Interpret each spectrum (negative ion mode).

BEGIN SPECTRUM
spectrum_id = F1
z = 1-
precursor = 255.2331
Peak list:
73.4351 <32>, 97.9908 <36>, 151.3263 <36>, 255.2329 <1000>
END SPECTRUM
Ion formula C16H31O2-; adduct and structure open. This scan alone may not settle the call. Eluted at 812 s. CE 77.

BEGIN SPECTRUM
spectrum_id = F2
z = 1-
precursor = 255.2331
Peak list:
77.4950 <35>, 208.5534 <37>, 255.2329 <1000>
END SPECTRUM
Ion formula probably C16H31O2-. This scan alone may not settle the call. Eluted at 819 s. CE 77.

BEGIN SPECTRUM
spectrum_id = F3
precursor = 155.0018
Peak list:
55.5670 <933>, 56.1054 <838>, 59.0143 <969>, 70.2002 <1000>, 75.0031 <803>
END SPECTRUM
Ion formula probably C3H7O5S-. This scan alone may not settle the call. Eluted at 814 s. CE 77.

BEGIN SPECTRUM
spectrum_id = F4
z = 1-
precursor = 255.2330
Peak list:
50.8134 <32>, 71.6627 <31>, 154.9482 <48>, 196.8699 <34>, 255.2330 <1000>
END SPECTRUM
Ion formula C16H31O2-; adduct and structure open. This scan alone may not settle the call. Eluted at 815 s. CE 77.

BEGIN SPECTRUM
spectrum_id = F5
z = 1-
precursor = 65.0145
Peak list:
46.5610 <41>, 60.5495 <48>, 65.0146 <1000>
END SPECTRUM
Ion formula probably C3HN2-. This scan alone may not settle the call. Eluted at 819 s. CE 77.

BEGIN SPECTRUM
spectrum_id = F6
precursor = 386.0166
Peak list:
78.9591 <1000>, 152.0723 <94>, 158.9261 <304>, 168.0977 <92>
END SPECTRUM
Tentatively 2'-deoxycytidine 5'-diphosphate, Nc1ccn(C2CC(O)C(COP(=O)(O)OP(=O)(O)O)O2)c(=O)n1 (C9H15N3O10P2, [M-H]-). Eluted at 814 s. CE 77.
Assigned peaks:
- 78.9591 = O3P-
- 152.0723 = C8H10NO2-
Possible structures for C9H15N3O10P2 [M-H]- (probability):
- 61% 2'-deoxycytidine 5'-diphosphate, Nc1ccn(C2CC(O)C(COP(=O)(O)OP(=O)(O)O)O2)c(=O)n1
- 7% 2'-Deoxycytidine 3',5'-diphosphate, Nc1ccn(C2CC(OP(=O)(O)O)C(COP(=O)(O)O)O2)c(=O)n1
- 7% O=c1nc(O)ccn1C1CC(O)C(COP(=O)(O)NP(=O)(O)O)O1
- 25% other

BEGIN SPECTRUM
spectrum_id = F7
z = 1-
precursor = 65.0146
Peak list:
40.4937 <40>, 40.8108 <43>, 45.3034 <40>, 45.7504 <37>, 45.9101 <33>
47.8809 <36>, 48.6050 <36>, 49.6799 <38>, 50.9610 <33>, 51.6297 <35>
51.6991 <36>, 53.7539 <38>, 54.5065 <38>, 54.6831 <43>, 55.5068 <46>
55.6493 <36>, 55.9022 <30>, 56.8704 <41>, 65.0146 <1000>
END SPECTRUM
Ion C3HN2-, likely [M-H]- of C3H2N2; structure open. Eluted at 815 s. CE 77.

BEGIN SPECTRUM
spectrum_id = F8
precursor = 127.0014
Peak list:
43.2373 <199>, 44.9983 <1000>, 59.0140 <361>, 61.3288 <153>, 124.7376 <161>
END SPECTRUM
Probably not a sample metabolite as such: salt cluster ion, C3H4O4Na-. Eluted at 816 s. CE 77.

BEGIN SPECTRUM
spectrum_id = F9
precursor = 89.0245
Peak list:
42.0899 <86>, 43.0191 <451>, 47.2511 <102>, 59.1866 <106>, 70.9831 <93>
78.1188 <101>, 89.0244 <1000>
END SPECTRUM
Ion formula C3H5O3-; adduct and structure open. This scan alone may not settle the call. Eluted at 812 s. CE 77.

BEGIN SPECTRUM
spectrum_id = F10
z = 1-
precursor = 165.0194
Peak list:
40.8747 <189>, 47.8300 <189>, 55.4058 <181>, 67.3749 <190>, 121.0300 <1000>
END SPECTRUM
Ion C8H5O4-, likely [M-H]- of C8H6O4; structure open. This scan alone may not settle the call. Eluted at 817 s. CE 77.
Assigned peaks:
- 121.0300 = C7H5O2- (CO2 lost)

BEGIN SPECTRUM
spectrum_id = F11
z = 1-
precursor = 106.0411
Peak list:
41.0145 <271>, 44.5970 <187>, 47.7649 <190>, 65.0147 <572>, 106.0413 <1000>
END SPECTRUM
Ion C5H4N3-, likely [M-H]- of C5H5N3; structure open. Eluted at 813 s. CE 77.
Assigned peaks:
- 65.0147 = C3HN2- (C2H3N lost)
- 106.0413 = C5H4N3- precursor
Possible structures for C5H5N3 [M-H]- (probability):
- 10% 5-ethynyl-1H-imidazol-2-amine, C#Cc1cnc(N)[nH]1
- 4% CC(CC#N)=NC#N (in silico)
- 86% other

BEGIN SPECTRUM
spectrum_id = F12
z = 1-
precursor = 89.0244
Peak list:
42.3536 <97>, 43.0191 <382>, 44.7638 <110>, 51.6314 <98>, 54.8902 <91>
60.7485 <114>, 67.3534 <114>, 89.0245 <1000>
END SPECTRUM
Ion formula C3H5O3-; adduct and structure open. This scan alone may not settle the call. Eluted at 815 s. CE 77.

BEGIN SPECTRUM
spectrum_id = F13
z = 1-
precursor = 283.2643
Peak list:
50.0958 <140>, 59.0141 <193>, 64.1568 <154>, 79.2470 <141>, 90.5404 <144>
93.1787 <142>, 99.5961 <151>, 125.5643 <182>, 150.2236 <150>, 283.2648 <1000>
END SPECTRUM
Ion formula C18H35O2-; adduct and structure open. This scan alone may not settle the call. Some main peaks are unassigned, so the spectrum may be mixed. Eluted at 817 s. CE 77.

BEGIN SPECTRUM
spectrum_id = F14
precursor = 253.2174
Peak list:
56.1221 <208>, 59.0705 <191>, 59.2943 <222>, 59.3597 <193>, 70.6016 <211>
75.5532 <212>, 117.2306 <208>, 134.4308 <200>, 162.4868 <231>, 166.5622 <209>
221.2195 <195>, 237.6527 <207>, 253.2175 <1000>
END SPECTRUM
Ion formula C16H29O2-; adduct and structure open. This scan alone may not settle the call. Some main peaks are unassigned, so the spectrum may be mixed. Eluted at 814 s. CE 77.

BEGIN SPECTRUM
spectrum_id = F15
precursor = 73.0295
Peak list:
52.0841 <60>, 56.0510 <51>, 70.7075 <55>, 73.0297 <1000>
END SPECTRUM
Ion formula C3H5O2-; adduct and structure open. This scan alone may not settle the call. Eluted at 817 s. CE 77.

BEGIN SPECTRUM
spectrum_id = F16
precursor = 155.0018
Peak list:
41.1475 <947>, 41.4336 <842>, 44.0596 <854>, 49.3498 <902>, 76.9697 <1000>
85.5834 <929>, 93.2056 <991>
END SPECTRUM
Ion formula probably C3H7O5S-. Some main peaks are unassigned, so the spectrum may be mixed. Eluted at 817 s. CE 77.

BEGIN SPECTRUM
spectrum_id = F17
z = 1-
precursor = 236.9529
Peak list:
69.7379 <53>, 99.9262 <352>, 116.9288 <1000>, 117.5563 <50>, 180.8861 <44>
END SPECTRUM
Likely inorganic or metal-containing ion. This scan alone may not settle the call. Eluted at 816 s. CE 77.

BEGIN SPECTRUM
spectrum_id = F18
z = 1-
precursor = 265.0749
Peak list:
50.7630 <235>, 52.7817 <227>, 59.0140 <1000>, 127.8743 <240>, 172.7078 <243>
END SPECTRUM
Ion C10H17O6S-, likely [M-H]- of C10H18O6S; structure open. This scan alone may not settle the call. Eluted at 815 s. CE 77.
Assigned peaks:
- 59.0140 = C2H3O2-

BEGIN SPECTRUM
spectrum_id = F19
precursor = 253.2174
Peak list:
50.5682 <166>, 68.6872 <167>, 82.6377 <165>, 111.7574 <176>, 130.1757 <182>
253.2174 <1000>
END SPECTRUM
Ion formula C16H29O2-; adduct and structure open. This scan alone may not settle the call. Eluted at 818 s. CE 77.

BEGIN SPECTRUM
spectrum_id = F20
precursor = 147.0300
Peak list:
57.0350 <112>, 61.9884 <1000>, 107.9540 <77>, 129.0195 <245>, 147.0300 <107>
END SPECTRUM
Ion formula C5H7O5-; adduct and structure open. Some main peaks are unassigned, so the spectrum may be mixed. The spectrum may be mixed. Eluted at 813 s. CE 77.

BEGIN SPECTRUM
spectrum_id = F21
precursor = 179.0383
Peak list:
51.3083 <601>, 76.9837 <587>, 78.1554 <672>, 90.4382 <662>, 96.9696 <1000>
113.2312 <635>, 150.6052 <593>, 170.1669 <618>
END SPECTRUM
Ion formula probably C6H11O4S-. This scan alone may not settle the call. Some main peaks are unassigned, so the spectrum may be mixed. Eluted at 815 s. CE 77.

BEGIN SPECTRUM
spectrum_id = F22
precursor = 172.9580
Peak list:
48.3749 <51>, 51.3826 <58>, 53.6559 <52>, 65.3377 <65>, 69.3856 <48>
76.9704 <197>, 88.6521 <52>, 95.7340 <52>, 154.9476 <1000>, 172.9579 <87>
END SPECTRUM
Ion formula probably C2H5O5S2-. This scan alone may not settle the call. Eluted at 814 s. CE 77.
Assigned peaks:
- 76.9704 = CHO2S- (CH4O3S lost)
- 154.9476 = C2H3O4S2- (H2O lost)
- 172.9579 = C2H5O5S2- precursor

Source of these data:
MS platform: Thermo Orbitrap Exploris 240
Preparation in this study: Cells quenched, chloroform/methanol/water extraction with freeze-thaw, methanol precipitation, HILIC (Z-HILIC) Vanquish UHPLC on Orbitrap Exploris 240, positive and negative ESI, data-dependent MS/MS.
Run type: pooled QC
Sample: material: Bacterial cells
Study: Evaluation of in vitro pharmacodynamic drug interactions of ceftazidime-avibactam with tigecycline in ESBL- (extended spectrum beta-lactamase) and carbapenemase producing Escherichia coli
